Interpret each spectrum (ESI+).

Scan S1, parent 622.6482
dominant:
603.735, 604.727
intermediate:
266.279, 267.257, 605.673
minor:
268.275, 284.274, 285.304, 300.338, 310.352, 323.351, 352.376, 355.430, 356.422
Ion formula probably C41H84NO2+. Eluted at 64.9 min.

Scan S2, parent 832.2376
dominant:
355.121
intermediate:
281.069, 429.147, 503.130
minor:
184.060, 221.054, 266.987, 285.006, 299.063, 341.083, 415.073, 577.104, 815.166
Likely siloxane background ion. This scan alone may not settle the call. (p = 0.93). Eluted at 65.2 min.

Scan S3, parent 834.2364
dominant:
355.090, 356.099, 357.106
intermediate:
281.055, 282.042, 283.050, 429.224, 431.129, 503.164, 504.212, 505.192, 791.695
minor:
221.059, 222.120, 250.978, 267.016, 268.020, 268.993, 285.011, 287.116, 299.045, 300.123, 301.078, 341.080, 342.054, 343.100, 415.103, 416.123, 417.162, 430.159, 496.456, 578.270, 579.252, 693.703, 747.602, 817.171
Likely siloxane background ion. This scan alone may not settle the call. (p = 0.93). Eluted at 65.2 min.

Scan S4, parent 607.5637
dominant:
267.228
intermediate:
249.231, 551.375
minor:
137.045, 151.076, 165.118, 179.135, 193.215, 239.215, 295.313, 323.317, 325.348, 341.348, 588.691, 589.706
Composition C39H75O4+; not identified further. This scan alone may not settle the call. Eluted at 65.2 min.

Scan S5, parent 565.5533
dominant:
565.556 [precursor]
intermediate:
95.085 [C7H11+], 97.101 [C7H13+], 99.117 [C7H15+], 109.101 [C8H13+], 111.117 [C8H15+], 113.132 [C8H17+], 123.117 [C9H15+], 239.237 [C16H31O+], 257.247 [C16H33O2+], 297.279 [C19H37O2+]
minor:
96.088, 110.104, 125.132 [C9H17+], 127.148 [C9H19+], 137.133 [C10H17+], 141.164 [C10H21+], 151.148 [C11H19+], 155.179 [C11H23+], 165.164 [C12H21+], 169.196 [C12H25+], 183.210, 221.227 [C16H29+], 240.241, 253.290, 258.251, 267.268 [C18H35O+], 282.280, 291.306, 298.283, 299.307, 309.313, 310.310, 325.311, 537.580, 548.576
Ion formula probably C37H73O3+. This ion alone may not settle the call. (p = 0.51). Eluted at 65.2 min.

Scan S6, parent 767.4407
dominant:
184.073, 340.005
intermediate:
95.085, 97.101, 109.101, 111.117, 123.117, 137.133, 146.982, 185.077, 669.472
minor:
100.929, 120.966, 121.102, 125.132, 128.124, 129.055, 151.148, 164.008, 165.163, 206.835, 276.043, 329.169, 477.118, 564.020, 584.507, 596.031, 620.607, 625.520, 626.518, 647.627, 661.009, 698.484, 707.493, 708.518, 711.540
Low-mass fragments fit 137.133 C10H17+, 125.132 C9H17+, 123.117 C9H15+, 111.117 C8H15+, 109.101 C8H13+, 97.101 C7H13+, 95.085 C7H11+. Eluted at 65.3 min.

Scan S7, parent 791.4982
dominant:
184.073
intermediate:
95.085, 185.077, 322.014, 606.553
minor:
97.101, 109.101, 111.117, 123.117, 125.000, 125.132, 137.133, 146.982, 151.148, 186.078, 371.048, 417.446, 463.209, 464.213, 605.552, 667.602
Low-mass fragments fit 123.117 C9H15+, 109.101 C8H13+, 97.101 C7H13+, 95.085 C7H11+. Eluted at 65.3 min.

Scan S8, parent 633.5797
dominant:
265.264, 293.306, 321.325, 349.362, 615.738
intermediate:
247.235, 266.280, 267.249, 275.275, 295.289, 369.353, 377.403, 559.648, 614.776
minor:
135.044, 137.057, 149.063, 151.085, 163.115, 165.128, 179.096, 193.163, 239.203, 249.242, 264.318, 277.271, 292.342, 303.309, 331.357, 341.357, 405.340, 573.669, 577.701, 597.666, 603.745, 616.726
Ion formula probably C41H77O4+. This scan alone may not settle the call. Eluted at 65.4 min.

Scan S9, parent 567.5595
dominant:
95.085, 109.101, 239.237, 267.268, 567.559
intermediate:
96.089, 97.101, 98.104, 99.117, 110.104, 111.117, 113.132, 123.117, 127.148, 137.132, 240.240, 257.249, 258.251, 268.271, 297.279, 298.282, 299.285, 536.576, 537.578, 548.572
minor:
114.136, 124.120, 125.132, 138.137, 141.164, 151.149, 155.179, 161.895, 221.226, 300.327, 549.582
Low-mass fragments fit 155.179 C11H23+, 141.164 C10H21+, 137.132 C10H17+, 127.148 C9H19+, 125.132 C9H17+, 123.117 C9H15+, 113.132 C8H17+, 111.117 C8H15+, 109.101 C8H13+, 99.117 C7H15+, 97.101 C7H13+, 95.085 C7H11+. Eluted at 65.4 min.

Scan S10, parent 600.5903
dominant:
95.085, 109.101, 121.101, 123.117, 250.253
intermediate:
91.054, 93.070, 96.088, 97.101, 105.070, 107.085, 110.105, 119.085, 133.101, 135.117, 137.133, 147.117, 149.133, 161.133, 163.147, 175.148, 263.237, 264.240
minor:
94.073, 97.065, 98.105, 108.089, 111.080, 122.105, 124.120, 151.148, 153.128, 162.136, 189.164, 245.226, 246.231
Formula candidates: C37H78NO4+ (score 0.81, explains 85%). Top candidate: [M+NH4]+ of C37H74O4. Assuming C37H78NO4+: fragments: 263.237 C18H31O+, 250.253 C17H32N+, 245.226 C18H29+, 189.164 C14H21+, 175.148 C13H19+, 163.147 C12H19+, 161.133 C12H17+, 153.128 C10H17O+, 151.148 C11H19+, 149.133 C11H17+, 147.117 C11H15+, 137.133 C10H17+, 135.117 C10H15+, 133.101 C10H13+, 123.117 C9H15+, 121.101 C9H13+, 119.085 C9H11+, 111.080 C7H11O+, 109.101 C8H13+, 107.085 C8H11+, 105.070 C8H9+, 97.101 C7H13+, 97.065 C6H9O+, 95.085 C7H11+, 93.070 C7H9+, 91.054 C7H7+. Eluted at 65.4 min.

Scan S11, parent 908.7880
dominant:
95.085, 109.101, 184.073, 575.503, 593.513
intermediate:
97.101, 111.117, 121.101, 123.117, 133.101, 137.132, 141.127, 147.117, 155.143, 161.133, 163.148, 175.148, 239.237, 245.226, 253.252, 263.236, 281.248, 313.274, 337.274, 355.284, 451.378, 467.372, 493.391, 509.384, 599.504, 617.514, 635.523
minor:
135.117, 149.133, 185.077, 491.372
Low-mass fragments fit 163.148 C12H19+, 161.133 C12H17+, 149.133 C11H17+, 147.117 C11H15+, 141.127 C9H17O+, 137.132 C10H17+, 135.117 C10H15+, 133.101 C10H13+, 123.117 C9H15+, 121.101 C9H13+, 111.117 C8H15+, 109.101 C8H13+, 97.101 C7H13+, 95.085 C7H11+. Eluted at 65.5 min.

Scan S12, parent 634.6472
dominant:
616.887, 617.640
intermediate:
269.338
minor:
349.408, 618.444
Ion formula probably C42H84NO2+. Some main peaks are unassigned, so the spectrum may be mixed. Eluted at 65.5 min.

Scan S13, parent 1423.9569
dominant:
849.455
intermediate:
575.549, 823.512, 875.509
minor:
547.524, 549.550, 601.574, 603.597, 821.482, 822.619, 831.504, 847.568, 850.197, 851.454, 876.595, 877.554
Ion formula probably C77H142NaO17P2+. This scan alone may not settle the call. Some main peaks are unassigned, so the spectrum may be mixed. Eluted at 65.7 min.

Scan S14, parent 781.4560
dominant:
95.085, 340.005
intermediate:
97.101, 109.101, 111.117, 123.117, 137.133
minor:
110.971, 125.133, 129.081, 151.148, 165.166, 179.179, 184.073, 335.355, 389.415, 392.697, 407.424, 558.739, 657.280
Low-mass fragments fit 137.133 C10H17+, 125.133 C9H17+, 123.117 C9H15+, 111.117 C8H15+, 109.101 C8H13+, 97.101 C7H13+, 95.085 C7H11+. Eluted at 65.9 min.

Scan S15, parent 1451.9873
dominant:
274.969 [C3H10NaO9P2+]
intermediate:
256.959 [C3H8NaO8P2+], 575.504, 576.507, 603.535, 604.538
minor:
93.070, 95.085 [C7H11+], 97.101, 109.101, 111.117, 121.101, 123.117, 135.117, 149.133, 163.148, 176.992 [C3H7NaO5P+], 195.003, 237.221, 247.242, 265.253 [C18H33O+], 266.256, 275.973, 577.518, 578.522, 595.241, 601.520, 602.522, 613.252, 849.464, 877.496
Likely formula C79H146O17P2 ([M+Na]+, ion C79H146NaO17P2+). Class: Glycerophospholipids. (p = 0.77). Eluted at 66.6 min.

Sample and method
Source: Homo sapiens
MS platform: LTQ Orbitrap Velos
Run details: method: lipidomics, positive mode; treatment: icMERS-CoV infection; time: 0 hours; material: Calu-3 2B4 cells
Dataset: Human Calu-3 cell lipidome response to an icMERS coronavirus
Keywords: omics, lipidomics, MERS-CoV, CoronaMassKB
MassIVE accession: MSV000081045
